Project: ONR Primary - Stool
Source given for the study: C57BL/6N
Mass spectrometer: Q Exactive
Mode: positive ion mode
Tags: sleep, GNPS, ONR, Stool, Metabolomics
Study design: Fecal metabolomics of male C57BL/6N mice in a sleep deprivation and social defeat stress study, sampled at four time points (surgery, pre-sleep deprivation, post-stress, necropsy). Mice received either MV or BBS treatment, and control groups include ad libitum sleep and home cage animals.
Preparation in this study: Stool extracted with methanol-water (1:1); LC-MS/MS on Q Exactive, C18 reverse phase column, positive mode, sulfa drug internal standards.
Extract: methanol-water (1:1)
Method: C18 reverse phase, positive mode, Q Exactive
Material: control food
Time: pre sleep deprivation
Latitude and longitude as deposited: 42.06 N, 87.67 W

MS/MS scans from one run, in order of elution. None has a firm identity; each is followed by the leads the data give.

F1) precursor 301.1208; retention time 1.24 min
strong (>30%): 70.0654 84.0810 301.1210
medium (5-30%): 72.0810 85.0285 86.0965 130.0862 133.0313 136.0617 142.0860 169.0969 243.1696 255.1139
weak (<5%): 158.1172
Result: Formula candidates: C13H21N2O4S+, score 0.73. The first would be C13H20N2O4S as [M+H]+. Under C13H21N2O4S+: fragment formulas: 169.0969 C8H13N2O2+, 158.1172 C8H16NO2+, 142.0860 C7H12NO2+, 133.0313 C5H9O2S+, 130.0862 C6H12NO2+, 86.0965 C5H12N+, 85.0285 C4H5O2+, 84.0810 C5H10N+, 72.0810 C4H10N+, 70.0654 C4H8N+. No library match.

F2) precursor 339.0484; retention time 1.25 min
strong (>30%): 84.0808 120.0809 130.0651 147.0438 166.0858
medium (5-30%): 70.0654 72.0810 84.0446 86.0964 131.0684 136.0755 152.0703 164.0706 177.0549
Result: Small ions: 152.0703 C8H10NO2+, 136.0755 C8H10NO+, 130.0651 C9H8N+, 120.0809 C8H10N+, 86.0964 C5H12N+, 84.0808 C5H10N+, 84.0446 C4H6NO+, 72.0810 C4H10N+, 70.0654 C4H8N+. Commonly read as 130.0651 (indole methylene), 120.0809 (phenylalanine immonium), 86.0964 (leucine or isoleucine immonium), though other structures fit. Formula candidates: C13H12ClN4O5+, score 0.23. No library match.

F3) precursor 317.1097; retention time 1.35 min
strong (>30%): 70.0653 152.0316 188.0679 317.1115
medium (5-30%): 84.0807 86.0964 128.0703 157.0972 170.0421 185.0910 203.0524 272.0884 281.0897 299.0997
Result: Tentatively Glutamylphenylalanine, NC(CCC(=O)NC(Cc1ccccc1)C(=O)O)C(=O)O (C14H18N2O5, [M+Na]+). Likely class: Carboxylic acids and derivatives.
Possible structures for C14H18N2O5 [M+Na]+ (probability): 0.62 Glutamylphenylalanine, NC(CCC(=O)NC(Cc1ccccc1)C(=O)O)C(=O)O; 0.38 not listed
Annotated peaks: 317.1115: precursor; 299.0997: C14H16N2NaO4+; 272.0884: C13H15NNaO4+; 188.0679: C9H11NNaO2+; 185.0910: C8H13N2O3+; 170.0421: C5H9NNaO4+; 157.0972: C7H13N2O2+; 152.0316: C5H7NNaO3+; 128.0703: C6H10NO2+; 86.0964: C5H12N+; 84.0807: C5H10N+; 70.0653: C4H8N+

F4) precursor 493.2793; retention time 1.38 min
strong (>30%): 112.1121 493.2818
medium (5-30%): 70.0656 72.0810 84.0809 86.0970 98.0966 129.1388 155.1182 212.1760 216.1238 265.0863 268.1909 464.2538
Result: Tentatively O=C1C2c3cc(ccc3OC2c2ccc(O)cc2)C2CC(O)=NCCCN1CCCCNCCCN2 or a related isomer (C28H36N4O4, [M+H]+). Likely class: 2-arylbenzofuran flavonoids.
Possible structures for C28H36N4O4 [M+H]+ (probability): 0.32 O=C1C2c3cc(ccc3OC2c2ccc(O)cc2)C2CC(O)=NCCCN1CCCCNCCCN2; 0.12 O=C1CC2NCCCNCCCCN(CCCN1)C(=O)C1c3c(cccc32)OC1c1ccc(O)cc1; 0.09 O=C1CC2NCCCNCCCCN(CCCN1)C(=O)C=Cc1ccc(O)c(c1)Oc1ccc2cc1; 0.06 O=C1CC2NCCCCNCCCN(CCCN1)C(=O)C1c3cc2ccc3OC1c1ccc(O)cc1; 0.41 not listed
Annotated peaks: 493.2818: precursor; 464.2538: C27H34N3O4+; 268.1909: C15H26NO3+; 265.0863: C17H13O3+; 216.1238: C10H18NO4+; 212.1760: C11H22N3O+; 155.1182: C8H15N2O+; 129.1388: C7H17N2+; 112.1121: C7H14N+; 98.0966: C6H12N+; 86.0970: C5H12N+; 84.0809: C5H10N+; 72.0810: C4H10N+; 70.0656: C4H8N+

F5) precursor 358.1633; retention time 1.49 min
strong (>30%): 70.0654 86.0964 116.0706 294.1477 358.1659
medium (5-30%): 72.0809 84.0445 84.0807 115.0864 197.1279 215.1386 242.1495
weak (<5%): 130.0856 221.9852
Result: Neutral losses: CH2O2 + H2O to 294.1477. Small ions: 116.0706 C5H10NO2+, 115.0864 C5H11N2O+, 86.0964 C5H12N+, 84.0807 C5H10N+, 84.0445 C4H6NO+, 72.0809 C4H10N+, 70.0654 C4H8N+. Commonly read as 86.0964 (leucine or isoleucine immonium), 84.0807 (lysine or pipecolate immonium), 70.0654 (proline immonium), though other structures fit. No confident formula. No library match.

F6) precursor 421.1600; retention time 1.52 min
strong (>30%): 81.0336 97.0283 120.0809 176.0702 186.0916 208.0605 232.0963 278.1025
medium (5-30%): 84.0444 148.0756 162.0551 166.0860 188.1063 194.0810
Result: Ion formula probably C20H25N2O8+.
Annotated peaks: 278.1025: C14H16NO5+; 232.0963: C13H14NO3+; 208.0605: C10H10NO4+; 194.0810: C10H12NO3+; 188.1063: C12H14NO+; 186.0916: C12H12NO+; 176.0702: C10H10NO2+; 166.0860: C9H12NO2+; 162.0551: C9H8NO2+; 148.0756: C9H10NO+; 120.0809: C8H10N+; 97.0283: C5H5O2+; 84.0444: C4H6NO+; 81.0336: C5H5O+

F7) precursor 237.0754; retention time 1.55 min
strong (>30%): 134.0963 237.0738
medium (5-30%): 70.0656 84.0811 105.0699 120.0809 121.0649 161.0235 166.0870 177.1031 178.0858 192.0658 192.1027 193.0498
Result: Small ions: 121.0649 C8H9O+, 105.0699 C8H9+, 84.0811 C5H10N+, 70.0656 C4H8N+. Commonly read as 70.0656 (proline immonium), though other structures fit. No confident formula. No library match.

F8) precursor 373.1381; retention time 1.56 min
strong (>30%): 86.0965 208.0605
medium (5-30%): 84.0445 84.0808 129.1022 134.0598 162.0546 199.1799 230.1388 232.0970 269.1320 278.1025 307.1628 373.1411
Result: Small ions: 129.1022 C6H13N2O+, 86.0965 C5H12N+, 84.0808 C5H10N+, 84.0445 C4H6NO+. Commonly read as 86.0965 (leucine or isoleucine immonium), 84.0808 (lysine or pipecolate immonium), 84.0445 (glutamate or glutamine fragment), though other structures fit. No confident formula. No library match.

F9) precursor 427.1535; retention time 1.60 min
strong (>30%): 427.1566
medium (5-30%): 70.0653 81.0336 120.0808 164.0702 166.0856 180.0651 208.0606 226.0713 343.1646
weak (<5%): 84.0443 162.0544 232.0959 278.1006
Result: Small ions: 120.0808 C8H10N+, 84.0443 C4H6NO+, 81.0336 C5H5O+, 70.0653 C4H8N+. Commonly read as 120.0808 (phenylalanine immonium), 84.0443 (glutamate or glutamine fragment), 70.0653 (proline immonium), though other structures fit. Formula candidates: C19H27N2O7S+, score 0.14. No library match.

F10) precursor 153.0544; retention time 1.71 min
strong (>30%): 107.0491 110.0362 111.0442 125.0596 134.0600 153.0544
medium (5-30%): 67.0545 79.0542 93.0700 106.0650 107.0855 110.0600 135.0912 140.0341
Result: Tentatively Vanillin, COc1cc(C=O)ccc1O or a related isomer (C8H8O3, [M+H]+).
Annotated peaks: 153.0544: precursor; 125.0596: C7H9O2+; 111.0442: C6H7O2+; 110.0362: C6H6O2+•; 107.0491: C7H7O+; 79.0542: C6H7+; 67.0545: C5H7+

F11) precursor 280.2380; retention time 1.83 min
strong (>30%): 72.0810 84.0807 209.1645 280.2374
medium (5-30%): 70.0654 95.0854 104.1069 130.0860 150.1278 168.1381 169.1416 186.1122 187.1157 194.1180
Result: Ion formula probably C16H30N3O+.
Annotated peaks: 280.2374: precursor; 209.1645: C12H21N2O+; 168.1381: C10H18NO+; 150.1278: C10H16N+; 104.1069: C5H14NO+; 95.0854: C7H11+; 84.0807: C5H10N+; 72.0810: C4H10N+; 70.0654: C4H8N+

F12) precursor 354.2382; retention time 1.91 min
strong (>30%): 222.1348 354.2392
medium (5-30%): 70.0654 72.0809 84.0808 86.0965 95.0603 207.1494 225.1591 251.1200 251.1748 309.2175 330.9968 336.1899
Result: Neutral losses: CH3NO to 309.2175. Small ions: 95.0603 C5H7N2+, 86.0965 C5H12N+, 84.0808 C5H10N+, 72.0809 C4H10N+, 70.0654 C4H8N+. Commonly read as 84.0808 (lysine or pipecolate immonium), 70.0654 (proline immonium), though other structures fit. No confident formula. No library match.

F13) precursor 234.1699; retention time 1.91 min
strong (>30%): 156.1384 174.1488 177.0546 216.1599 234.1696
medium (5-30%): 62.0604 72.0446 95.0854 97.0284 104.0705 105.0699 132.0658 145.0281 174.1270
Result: Likely formula C11H23NO4 ([M+H]+, ion C11H24NO4+).
Possible structures for C11H23NO4 [M+H]+ (probability): 0.10 CCCCCC(O)C(CC(=O)O)NCCO (in silico); 0.90 not listed
Annotated peaks: 234.1696: precursor; 216.1599: C11H22NO3+; 174.1488: C9H20NO2+; 156.1384: C9H18NO+; 132.0658: C5H10NO3+; 105.0699: C8H9+; 104.0705: C4H10NO2+; 97.0284: C5H5O2+; 95.0854: C7H11+; 72.0446: C3H6NO+; 62.0604: C2H8NO+

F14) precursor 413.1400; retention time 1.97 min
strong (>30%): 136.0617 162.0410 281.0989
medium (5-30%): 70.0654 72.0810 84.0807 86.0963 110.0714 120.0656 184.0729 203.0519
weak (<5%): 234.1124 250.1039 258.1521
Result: [M+H]+ of C15H20N6O8, probably N6-Threonylcarbamoyladenosine, CC(O)C(NC(=O)Nc1ncnc2c1ncn2C1OC(CO)C(O)C1O)C(=O)O. Likely class: Purine nucleosides.
Possible structures for C15H20N6O8 [M+H]+ (probability): 0.73 N6-Threonylcarbamoyladenosine, CC(O)C(NC(=O)Nc1ncnc2c1ncn2C1OC(CO)C(O)C1O)C(=O)O; 0.27 not listed
Annotated peaks: 281.0989: C10H13N6O4+; 184.0729: C9H12O4+•; 162.0410: C6H4N5O+; 136.0617: C5H6N5+ protonated adenine; 120.0656: C4H10NO3+; 110.0714: C5H8N3+; 86.0963: C5H12N+; 84.0807: C5H10N+; 72.0810: C4H10N+; 70.0654: C4H8N+

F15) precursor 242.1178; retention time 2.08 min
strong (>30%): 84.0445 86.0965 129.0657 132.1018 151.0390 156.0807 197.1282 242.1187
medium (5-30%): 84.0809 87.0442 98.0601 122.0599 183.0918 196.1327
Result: Small ions: 156.0807 C11H10N+, 132.1018 C6H14NO2+, 122.0599 C7H8NO+, 98.0601 C5H8NO+, 86.0965 C5H12N+, 84.0809 C5H10N+, 84.0445 C4H6NO+. Commonly read as 86.0965 (leucine or isoleucine immonium), 84.0809 (lysine or pipecolate immonium), 84.0445 (glutamate or glutamine fragment), though other structures fit. No confident formula. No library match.

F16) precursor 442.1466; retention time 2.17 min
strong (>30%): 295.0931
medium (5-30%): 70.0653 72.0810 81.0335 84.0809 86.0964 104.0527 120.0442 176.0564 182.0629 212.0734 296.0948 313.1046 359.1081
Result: Neutral losses: C5H7NO3 to 313.1046. Small ions: 86.0964 C5H12N+, 84.0809 C5H10N+, 81.0335 C5H5O+, 72.0810 C4H10N+, 70.0653 C4H8N+. Commonly read as 70.0653 (proline immonium), though other structures fit. Formula candidates: C19H28N3O5S2+, score 0.13. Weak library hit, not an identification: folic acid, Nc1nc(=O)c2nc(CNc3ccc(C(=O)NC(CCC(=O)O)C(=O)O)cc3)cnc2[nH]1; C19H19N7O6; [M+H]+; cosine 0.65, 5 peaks.

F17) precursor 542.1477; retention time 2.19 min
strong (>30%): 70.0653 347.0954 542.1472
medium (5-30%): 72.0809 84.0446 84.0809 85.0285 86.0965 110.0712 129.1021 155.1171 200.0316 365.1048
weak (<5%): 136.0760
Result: Likely formula C21H29NO14 ([M+Na]+, ion C21H29NNaO14+). This scan alone may not settle the call.
Possible structures for C21H29NO14 [M+Na]+ (probability): 0.12 COc1ccc2c(c1)OC(OC1OC(COC3OC(CO)C(O)C(O)C3O)C(O)C(O)C1O)C(=O)N2 (in silico); 0.03 O=C1C(COC2OC(COC3OC(CO)C(O)C(O)C3O)C(O)C(O)C2O)Oc2ccccc2N1O (in silico); 0.85 not listed
Annotated peaks: 542.1472: precursor; 365.1048: C12H22NaO11+; 347.0954: C12H20NaO10+; 200.0316: C9H7NNaO3+; 136.0760: C8H10NO+; 86.0965: C5H12N+; 85.0285: C4H5O2+; 84.0809: C5H10N+; 84.0446: C4H6NO+; 72.0809: C4H10N+; 70.0653: C4H8N+

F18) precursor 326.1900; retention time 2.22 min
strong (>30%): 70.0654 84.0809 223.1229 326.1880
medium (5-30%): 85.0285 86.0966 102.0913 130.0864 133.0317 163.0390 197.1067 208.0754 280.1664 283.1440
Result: Small ions: 130.0864 C6H12NO2+, 102.0913 C5H12NO+, 86.0966 C5H12N+, 85.0285 C4H5O2+, 84.0809 C5H10N+, 70.0654 C4H8N+. Commonly read as 86.0966 (leucine or isoleucine immonium), 84.0809 (lysine or pipecolate immonium), 70.0654 (proline immonium), though other structures fit. No confident formula. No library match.

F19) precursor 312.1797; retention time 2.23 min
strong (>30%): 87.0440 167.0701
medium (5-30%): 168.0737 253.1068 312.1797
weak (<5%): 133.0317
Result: Likely formula C16H26NO5 ([M]+, ion C16H26NO5+).
Annotated peaks: 312.1797: precursor; 253.1068: C13H17O5+; 167.0701: C9H11O3+; 87.0440: C4H7O2+

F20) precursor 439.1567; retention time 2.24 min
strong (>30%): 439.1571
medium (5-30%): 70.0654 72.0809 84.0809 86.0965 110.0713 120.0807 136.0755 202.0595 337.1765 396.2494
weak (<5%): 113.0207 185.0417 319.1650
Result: Small ions: 136.0755 C8H10NO+, 120.0807 C8H10N+, 110.0713 C5H8N3+, 86.0965 C5H12N+, 84.0809 C5H10N+, 72.0809 C4H10N+, 70.0654 C4H8N+. Commonly read as 136.0755 (tyrosine immonium), 120.0807 (phenylalanine immonium), 110.0713 (histidine immonium), though other structures fit. No confident formula. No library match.

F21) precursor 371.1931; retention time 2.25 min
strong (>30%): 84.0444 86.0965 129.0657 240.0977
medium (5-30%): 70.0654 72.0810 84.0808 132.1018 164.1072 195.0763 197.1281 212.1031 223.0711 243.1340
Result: Likely formula C16H26N4O6 ([M+H]+, ion C16H27N4O6+).
Possible structures for C16H26N4O6 [M+H]+ (probability): 0.09 CC(C)CC(NC(=O)C(CCC(N)=O)NC(=O)C1CCC(=O)N1)C(=O)O (in silico); 0.03 CCC(C)C(NC(=O)C(CCC(N)=O)NC(=O)C1CCC(=O)N1)C(=O)O (in silico); 0.88 not listed
Annotated peaks: 243.1340: C11H19N2O4+; 240.0977: C10H14N3O4+; 223.0711: C10H11N2O4+; 212.1031: C9H14N3O3+; 197.1281: C10H17N2O2+; 195.0763: C9H11N2O3+; 164.1072: C10H14NO+; 132.1018: C6H14NO2+; 129.0657: C5H9N2O2+; 86.0965: C5H12N+; 84.0808: C5H10N+; 84.0444: C4H6NO+; 72.0810: C4H10N+; 70.0654: C4H8N+

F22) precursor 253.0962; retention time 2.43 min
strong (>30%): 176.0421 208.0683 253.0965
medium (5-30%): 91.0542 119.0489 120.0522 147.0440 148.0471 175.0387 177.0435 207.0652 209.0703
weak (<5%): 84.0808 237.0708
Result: Small ions: 91.0542 C7H7+, 84.0808 C5H10N+. No confident formula. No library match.

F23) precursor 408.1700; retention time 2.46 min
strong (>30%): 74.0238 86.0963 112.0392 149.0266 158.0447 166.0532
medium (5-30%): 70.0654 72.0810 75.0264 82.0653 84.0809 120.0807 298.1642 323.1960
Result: Small ions: 158.0447 C6H8NO4+, 120.0807 C8H10N+, 112.0392 C5H6NO2+, 86.0963 C5H12N+, 84.0809 C5H10N+, 82.0653 C5H8N+, 74.0238 C2H4NO2+, 72.0810 C4H10N+, 70.0654 C4H8N+. Commonly read as 120.0807 (phenylalanine immonium), 86.0963 (leucine or isoleucine immonium), 84.0809 (lysine or pipecolate immonium), though other structures fit. No confident formula. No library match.

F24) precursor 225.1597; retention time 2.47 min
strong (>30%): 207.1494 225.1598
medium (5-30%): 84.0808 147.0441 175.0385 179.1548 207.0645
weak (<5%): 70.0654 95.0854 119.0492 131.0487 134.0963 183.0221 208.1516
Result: Ion formula probably C12H21N2O2+.
Annotated peaks: 225.1598: precursor; 207.1494: C12H19N2O+; 179.1548: C11H19N2+; 134.0963: C9H12N+; 119.0492: C8H7O+; 95.0854: C7H11+; 84.0808: C5H10N+; 70.0654: C4H8N+

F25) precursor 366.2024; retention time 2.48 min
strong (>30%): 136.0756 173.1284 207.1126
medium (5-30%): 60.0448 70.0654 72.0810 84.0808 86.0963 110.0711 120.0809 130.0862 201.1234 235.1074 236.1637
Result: Likely formula C18H27N3O5 ([M+H]+, ion C18H28N3O5+).
Possible structures for C18H27N3O5 [M+H]+ (probability): 0.05 Ala-Tyr-Leu, CC(C)CC(NC(=O)C(Cc1ccc(O)cc1)NC(=O)C(C)N)C(=O)O; 0.04 Ala-Tyr-Ile, CCC(C)C(NC(=O)C(Cc1ccc(O)cc1)NC(=O)C(C)N)C(=O)O; 0.04 Tyr-Ala-Leu, CC(C)CC(NC(=O)C(C)NC(=O)C(N)Cc1ccc(O)cc1)C(=O)O; 0.87 not listed
Annotated peaks: 236.1637: C14H22NO2+; 235.1074: C12H15N2O3+; 207.1126: C11H15N2O2+; 201.1234: C9H17N2O3+; 173.1284: C8H17N2O2+; 136.0756: C8H10NO+; 130.0862: C6H12NO2+; 120.0809: C8H10N+; 110.0711: C5H8N3+; 86.0963: C5H12N+; 84.0808: C5H10N+; 72.0810: C4H10N+; 70.0654: C4H8N+; 60.0448: C2H6NO+

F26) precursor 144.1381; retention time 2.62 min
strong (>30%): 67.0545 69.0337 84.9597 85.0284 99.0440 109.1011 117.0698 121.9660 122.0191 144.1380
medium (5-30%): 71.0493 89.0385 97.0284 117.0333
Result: Likely formula C8H17NO ([M+H]+, ion C8H18NO+).

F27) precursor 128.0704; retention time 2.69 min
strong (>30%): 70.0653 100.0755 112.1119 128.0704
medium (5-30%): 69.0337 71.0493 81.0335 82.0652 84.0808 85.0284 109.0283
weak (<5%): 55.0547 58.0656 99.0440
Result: Ion formula probably C6H10NO2+. May be an in-source fragment.
Annotated peaks: 128.0704: precursor; 100.0755: C5H10NO+; 99.0440: C5H7O2+; 85.0284: C4H5O2+; 84.0808: C5H10N+; 82.0652: C5H8N+; 81.0335: C5H5O+; 71.0493: C4H7O+; 70.0653: C4H8N+; 69.0337: C4H5O+

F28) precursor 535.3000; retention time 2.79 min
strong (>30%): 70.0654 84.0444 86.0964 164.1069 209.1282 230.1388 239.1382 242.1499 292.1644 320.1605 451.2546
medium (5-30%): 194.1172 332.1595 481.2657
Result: Small ions: 164.1069 C10H14NO+, 86.0964 C5H12N+, 84.0444 C4H6NO+, 70.0654 C4H8N+. Commonly read as 86.0964 (leucine or isoleucine immonium), 84.0444 (glutamate or glutamine fragment), 70.0654 (proline immonium), though other structures fit. No confident formula. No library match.

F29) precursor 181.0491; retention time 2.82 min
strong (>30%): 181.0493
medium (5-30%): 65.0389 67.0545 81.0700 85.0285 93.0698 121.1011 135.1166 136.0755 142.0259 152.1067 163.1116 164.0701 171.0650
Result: Small ions: 93.0698 C7H9+, 85.0285 C4H5O2+, 81.0700 C6H9+, 67.0545 C5H7+, 65.0389 C5H5+. No confident formula. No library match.
